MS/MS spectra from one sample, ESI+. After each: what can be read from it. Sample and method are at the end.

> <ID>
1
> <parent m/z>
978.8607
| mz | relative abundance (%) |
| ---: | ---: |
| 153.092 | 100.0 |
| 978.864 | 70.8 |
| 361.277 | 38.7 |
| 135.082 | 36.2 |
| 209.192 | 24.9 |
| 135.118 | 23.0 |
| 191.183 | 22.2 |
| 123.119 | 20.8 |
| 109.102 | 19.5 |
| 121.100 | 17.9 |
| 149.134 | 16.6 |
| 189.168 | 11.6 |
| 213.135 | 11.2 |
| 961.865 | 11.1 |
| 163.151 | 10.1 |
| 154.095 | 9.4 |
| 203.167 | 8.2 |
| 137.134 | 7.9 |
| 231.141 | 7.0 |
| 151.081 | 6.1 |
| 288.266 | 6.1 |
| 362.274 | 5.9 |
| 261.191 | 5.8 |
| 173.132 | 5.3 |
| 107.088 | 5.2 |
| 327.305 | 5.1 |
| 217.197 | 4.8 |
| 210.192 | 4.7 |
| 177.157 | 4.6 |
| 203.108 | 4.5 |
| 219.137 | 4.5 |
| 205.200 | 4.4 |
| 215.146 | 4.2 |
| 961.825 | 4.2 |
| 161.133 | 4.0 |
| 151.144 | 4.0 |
By mass alone: 173.132 C13H17+, 109.102 C8H13+. Formula: undetermined. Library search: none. Eluted at 550 s. Energy setting: 20.

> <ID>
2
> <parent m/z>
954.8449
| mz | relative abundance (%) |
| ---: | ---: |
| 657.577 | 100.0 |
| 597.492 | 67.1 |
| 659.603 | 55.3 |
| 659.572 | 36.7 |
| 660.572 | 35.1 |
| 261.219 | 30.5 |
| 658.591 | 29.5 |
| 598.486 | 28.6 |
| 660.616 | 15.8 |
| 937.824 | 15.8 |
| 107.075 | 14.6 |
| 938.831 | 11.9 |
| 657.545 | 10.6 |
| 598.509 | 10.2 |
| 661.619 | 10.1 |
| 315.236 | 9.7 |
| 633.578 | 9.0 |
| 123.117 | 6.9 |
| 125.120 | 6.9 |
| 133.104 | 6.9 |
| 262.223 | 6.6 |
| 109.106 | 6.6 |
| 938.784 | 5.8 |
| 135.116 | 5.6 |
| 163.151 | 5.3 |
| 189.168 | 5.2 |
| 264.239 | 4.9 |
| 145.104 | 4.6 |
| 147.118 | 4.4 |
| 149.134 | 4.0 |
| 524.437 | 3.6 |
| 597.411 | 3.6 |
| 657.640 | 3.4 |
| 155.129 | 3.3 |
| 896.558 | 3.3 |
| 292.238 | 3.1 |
Composition C61H112NO6+; not identified further. A better scan would help confirm this. Eluted at 557 s. Energy setting: 20.

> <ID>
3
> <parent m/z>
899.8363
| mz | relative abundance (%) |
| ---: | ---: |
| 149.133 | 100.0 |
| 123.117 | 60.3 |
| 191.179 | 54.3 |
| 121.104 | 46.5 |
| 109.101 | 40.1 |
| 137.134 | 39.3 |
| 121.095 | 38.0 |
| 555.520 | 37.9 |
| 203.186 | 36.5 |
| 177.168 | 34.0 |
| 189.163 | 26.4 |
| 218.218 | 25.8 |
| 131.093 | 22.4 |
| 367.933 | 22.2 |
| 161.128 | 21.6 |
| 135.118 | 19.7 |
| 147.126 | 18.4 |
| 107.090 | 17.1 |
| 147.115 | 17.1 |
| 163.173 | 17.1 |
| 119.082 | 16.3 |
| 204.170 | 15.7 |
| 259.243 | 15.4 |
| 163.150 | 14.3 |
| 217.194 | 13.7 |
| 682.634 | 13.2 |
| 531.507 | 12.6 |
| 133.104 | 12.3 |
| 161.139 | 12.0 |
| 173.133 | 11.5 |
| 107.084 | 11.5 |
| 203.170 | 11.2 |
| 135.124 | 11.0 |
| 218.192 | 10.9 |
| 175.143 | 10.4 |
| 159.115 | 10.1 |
By mass alone: 173.133 C13H17+, 161.139 C6H17N4O+, 123.117 C9H15+, 119.082 C4H11N2O2+, 109.101 C8H13+. Formula: undetermined. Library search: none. Eluted at 593 s. Energy setting: 20.

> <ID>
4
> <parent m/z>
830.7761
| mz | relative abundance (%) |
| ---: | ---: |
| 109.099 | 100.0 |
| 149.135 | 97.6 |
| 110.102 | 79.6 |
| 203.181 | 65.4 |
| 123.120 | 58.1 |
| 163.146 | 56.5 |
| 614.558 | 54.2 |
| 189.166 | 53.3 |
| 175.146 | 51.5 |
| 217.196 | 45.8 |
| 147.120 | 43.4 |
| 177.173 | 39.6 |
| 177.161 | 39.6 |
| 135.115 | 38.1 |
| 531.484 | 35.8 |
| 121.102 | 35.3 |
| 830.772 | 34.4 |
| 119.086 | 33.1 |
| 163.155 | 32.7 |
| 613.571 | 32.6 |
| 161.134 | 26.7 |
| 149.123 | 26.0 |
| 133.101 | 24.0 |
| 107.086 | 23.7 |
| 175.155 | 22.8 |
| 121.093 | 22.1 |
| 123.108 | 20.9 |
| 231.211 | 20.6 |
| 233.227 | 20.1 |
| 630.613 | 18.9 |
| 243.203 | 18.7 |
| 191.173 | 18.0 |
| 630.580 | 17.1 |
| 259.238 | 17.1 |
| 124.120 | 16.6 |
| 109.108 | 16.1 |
Ion formula probably C57H100NO2+. A better scan would help confirm this. Some main peaks are unassigned, so the spectrum may be mixed. Eluted at 566 s. Energy setting: 20.

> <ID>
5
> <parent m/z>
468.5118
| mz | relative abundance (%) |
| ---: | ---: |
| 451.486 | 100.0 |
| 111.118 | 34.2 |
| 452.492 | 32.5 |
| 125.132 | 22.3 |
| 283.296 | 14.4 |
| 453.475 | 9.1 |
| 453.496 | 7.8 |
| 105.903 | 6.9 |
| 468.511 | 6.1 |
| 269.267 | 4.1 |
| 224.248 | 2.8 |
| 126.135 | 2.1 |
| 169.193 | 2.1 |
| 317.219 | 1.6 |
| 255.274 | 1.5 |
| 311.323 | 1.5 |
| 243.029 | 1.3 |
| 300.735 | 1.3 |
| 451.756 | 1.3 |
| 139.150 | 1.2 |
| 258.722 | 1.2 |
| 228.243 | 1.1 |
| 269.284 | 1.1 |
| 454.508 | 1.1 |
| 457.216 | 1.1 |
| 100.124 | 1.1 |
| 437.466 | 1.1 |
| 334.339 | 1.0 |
Ion formula probably C31H66NO+. A better scan would help confirm this. Eluted at 406 s. Energy setting: 20.

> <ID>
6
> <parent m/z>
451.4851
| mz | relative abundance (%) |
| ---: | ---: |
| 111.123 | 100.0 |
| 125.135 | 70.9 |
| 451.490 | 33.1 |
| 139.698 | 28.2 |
Ion formula probably C31H63O+. Another ion of the same compound would help confirm this. Some main peaks are unassigned, so the spectrum may be mixed. Eluted at 410 s. Energy setting: 20.

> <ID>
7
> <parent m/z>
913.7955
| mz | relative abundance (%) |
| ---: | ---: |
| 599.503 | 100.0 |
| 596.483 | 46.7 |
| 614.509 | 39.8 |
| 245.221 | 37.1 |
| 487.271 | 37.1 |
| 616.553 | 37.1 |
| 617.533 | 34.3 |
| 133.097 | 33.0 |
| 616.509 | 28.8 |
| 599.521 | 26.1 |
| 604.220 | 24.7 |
Composition C57H105N2O6+; not identified further. Another ion of the same compound would help confirm this. Eluted at 492 s. Energy setting: 20.

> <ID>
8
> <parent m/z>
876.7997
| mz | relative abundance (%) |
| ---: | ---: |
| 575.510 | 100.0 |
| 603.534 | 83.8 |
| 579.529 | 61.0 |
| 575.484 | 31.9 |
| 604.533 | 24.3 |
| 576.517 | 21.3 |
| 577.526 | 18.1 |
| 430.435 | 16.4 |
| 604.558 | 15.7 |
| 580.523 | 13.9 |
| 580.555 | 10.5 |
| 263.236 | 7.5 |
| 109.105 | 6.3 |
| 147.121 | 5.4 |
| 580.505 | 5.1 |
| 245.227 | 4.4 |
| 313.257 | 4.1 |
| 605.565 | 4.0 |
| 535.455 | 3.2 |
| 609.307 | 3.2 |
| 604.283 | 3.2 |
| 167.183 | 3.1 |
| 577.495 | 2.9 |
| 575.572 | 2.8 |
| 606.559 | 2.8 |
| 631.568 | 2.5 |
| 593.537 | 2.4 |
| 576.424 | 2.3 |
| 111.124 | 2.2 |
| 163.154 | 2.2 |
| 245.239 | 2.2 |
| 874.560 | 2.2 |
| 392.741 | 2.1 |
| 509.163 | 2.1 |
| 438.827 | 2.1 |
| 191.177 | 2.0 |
Composition C55H106NO6+; not identified further. A better scan would help confirm this. Eluted at 536 s. Energy setting: 20.

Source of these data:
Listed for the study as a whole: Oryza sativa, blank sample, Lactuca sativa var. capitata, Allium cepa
Instrument: Waters Xevo G2 Q-Tof
Sample metadata: cultivar: White star; growth med: soil (promix and vermiculite); organism: Allium fistulosum; tissue: leaf, stem
Dataset: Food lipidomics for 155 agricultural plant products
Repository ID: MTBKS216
